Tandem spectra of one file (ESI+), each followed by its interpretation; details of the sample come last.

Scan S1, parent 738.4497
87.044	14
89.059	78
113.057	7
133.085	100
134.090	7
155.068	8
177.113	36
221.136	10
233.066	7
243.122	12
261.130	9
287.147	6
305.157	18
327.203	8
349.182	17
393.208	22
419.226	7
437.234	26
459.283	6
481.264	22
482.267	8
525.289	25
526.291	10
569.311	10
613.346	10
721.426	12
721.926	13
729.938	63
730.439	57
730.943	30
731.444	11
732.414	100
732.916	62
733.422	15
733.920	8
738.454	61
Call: By mass alone: 89.059 C4H9O2+, 87.044 C4H7O2+. It comes off at 220 s.

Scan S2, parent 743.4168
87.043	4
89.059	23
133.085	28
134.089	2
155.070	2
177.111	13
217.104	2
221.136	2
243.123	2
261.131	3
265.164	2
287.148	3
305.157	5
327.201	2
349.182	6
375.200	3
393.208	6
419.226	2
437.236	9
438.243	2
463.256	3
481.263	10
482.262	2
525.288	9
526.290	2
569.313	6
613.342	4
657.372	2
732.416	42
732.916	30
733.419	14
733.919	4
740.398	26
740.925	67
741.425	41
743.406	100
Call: By mass alone: 89.059 C4H9O2+, 87.043 C4H7O2+. It comes off at 220 s.

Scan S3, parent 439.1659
140.106	99	C8H14NO+
141.109	8
319.143	3
331.140	3
349.155	4
373.153	7	C18H22ClN6O+ (loss of C4H2O)
375.149	2
391.163	100
392.166	18
393.160	24	C21H22ClN6+ (loss of CH2O2)
394.162	3
421.156	7
423.153	2
439.166	11	precursor
Call: Ion C22H24ClN6O2+, likely [M+H]+ of C22H23ClN6O2; structure open. A better scan would help confirm this. Estimated probability 0.77. It comes off at 221 s.
Chance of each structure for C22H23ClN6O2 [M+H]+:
- CC(O)CCc1nc(Cl)c(CO)n1Cc1ccc(-c2ccccc2-c2nn[nH]n2)cc1, p=8%
- CCCC(O)c1nc(Cl)c(CO)n1Cc1ccc(-c2ccccc2-c2nn[nH]n2)cc1, p=5%
- other, p=87%

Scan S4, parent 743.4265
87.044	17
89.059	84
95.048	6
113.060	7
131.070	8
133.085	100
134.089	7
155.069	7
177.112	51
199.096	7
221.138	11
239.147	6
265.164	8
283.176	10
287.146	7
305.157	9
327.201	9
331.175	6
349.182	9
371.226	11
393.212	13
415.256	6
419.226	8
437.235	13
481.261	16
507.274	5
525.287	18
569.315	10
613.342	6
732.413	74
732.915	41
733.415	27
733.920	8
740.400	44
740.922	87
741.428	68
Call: By mass alone: 131.070 C6H11O3+, 113.060 C6H9O2+, 89.059 C4H9O2+, 87.044 C4H7O2+. It comes off at 221 s.

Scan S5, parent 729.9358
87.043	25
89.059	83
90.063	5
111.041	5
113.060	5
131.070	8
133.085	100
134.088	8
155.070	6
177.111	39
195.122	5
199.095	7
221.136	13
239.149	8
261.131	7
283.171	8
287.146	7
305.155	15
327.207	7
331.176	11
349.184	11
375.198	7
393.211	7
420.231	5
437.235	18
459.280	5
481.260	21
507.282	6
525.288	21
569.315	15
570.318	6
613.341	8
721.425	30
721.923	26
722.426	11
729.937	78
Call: By mass alone: 131.070 C6H11O3+, 113.060 C6H9O2+, 89.059 C4H9O2+, 87.043 C4H7O2+. It comes off at 221 s.

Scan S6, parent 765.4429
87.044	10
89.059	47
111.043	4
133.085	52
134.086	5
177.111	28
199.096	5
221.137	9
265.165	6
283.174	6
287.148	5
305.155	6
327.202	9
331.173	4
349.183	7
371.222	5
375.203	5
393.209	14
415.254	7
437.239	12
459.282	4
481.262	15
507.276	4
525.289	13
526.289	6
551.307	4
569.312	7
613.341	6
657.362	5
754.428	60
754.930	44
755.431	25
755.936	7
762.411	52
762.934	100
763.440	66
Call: By mass alone: 89.059 C4H9O2+, 87.044 C4H7O2+. It comes off at 221 s.

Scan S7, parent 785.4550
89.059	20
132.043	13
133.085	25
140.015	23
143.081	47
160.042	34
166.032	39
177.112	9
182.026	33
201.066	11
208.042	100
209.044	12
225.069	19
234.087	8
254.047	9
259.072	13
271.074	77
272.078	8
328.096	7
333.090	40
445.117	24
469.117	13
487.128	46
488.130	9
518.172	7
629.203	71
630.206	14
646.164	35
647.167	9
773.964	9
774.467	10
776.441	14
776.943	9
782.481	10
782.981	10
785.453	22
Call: By mass alone: 143.081 C6H11N2O2+, 89.059 C4H9O2+. It comes off at 224 s.

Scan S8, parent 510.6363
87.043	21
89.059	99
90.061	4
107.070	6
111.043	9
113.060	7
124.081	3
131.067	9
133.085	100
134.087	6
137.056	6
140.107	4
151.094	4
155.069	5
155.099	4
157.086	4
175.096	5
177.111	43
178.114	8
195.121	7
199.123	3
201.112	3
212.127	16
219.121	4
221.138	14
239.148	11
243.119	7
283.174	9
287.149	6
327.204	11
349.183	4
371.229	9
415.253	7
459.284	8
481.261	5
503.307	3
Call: By mass alone: 107.070 C4H11O3+, 89.059 C4H9O2+, 87.043 C4H7O2+. It comes off at 224 s.

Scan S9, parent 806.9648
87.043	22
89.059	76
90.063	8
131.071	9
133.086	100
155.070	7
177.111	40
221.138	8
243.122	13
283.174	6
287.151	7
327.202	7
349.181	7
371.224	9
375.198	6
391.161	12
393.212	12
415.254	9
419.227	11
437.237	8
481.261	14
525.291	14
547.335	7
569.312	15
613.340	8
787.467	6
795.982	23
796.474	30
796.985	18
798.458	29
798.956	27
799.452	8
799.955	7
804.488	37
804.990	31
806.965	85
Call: By mass alone: 131.071 C6H11O3+, 89.059 C4H9O2+, 87.043 C4H7O2+. It comes off at 225 s.

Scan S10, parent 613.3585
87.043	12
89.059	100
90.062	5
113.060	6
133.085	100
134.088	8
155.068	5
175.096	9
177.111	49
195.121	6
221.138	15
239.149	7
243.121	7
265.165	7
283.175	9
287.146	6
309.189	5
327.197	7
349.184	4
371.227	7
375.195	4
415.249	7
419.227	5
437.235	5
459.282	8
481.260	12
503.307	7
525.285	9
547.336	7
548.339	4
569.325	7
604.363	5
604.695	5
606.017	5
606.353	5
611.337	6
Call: By mass alone: 113.060 C6H9O2+, 89.059 C4H9O2+, 87.043 C4H7O2+. It comes off at 232 s.

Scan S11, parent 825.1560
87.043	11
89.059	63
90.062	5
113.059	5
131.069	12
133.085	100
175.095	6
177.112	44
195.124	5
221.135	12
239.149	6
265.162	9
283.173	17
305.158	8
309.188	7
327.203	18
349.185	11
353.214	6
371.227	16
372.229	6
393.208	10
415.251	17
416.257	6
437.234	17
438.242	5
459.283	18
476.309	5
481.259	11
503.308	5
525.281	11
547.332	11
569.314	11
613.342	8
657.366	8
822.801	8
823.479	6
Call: By mass alone: 89.059 C4H9O2+, 87.043 C4H7O2+. It comes off at 234 s.

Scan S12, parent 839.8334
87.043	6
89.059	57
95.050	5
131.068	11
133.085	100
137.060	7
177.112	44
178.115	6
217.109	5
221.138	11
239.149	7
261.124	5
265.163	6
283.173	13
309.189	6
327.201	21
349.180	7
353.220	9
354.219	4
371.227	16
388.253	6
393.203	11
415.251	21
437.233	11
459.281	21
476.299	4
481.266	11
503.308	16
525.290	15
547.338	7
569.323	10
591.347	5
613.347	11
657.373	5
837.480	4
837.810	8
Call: By mass alone: 89.059 C4H9O2+, 87.043 C4H7O2+. It comes off at 235 s.

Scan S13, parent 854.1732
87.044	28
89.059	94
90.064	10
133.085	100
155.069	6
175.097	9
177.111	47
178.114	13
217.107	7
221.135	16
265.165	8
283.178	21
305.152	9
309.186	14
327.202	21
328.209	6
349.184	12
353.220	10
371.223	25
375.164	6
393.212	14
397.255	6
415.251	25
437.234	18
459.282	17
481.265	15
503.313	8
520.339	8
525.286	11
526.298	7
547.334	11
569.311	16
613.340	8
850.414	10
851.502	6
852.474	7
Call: By mass alone: 89.059 C4H9O2+, 87.044 C4H7O2+. It comes off at 236 s.

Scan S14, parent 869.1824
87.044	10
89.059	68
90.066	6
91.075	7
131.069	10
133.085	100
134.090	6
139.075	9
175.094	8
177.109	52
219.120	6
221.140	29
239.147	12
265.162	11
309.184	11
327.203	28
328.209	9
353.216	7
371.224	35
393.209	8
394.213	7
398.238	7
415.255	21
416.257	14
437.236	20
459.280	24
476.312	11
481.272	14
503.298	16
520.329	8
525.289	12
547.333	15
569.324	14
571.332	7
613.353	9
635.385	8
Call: By mass alone: 91.075 C4H11O2+, 89.059 C4H9O2+, 87.044 C4H7O2+. It comes off at 238 s.

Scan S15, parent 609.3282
87.042	7
89.059	39
102.068	10
111.044	7	C6H7O2+
124.079	9
124.110	55
125.116	16
133.085	53
143.082	12	C6H11N2O2+
155.102	13
160.043	7
164.073	8
177.111	24
180.102	100	C10H14NO2+
199.127	19
221.139	12
243.149	10	C15H19N2O+
276.149	8	C18H18N3+
288.151	8
303.169	66	C17H23N2O3+
304.170	16
317.146	8
369.851	6
423.157	6	C23H23N2O6+
424.164	9
439.159	7	C22H23N4O6+
466.141	7
484.236	8
485.240	7
569.315	6
605.707	7
606.189	19
607.199	10
607.325	6
607.369	7
609.331	17
Call: Ion C33H45N4O7+, likely [M+H]+ of C33H44N4O7; structure open. Estimated probability 0.75. It comes off at 244 s.

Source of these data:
Organism: Homo sapiens
Acquired on: maXis
Study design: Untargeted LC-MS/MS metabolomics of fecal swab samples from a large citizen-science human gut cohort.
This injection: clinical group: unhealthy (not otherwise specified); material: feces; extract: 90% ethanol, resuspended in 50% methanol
Project: AmericanGut3K dataset
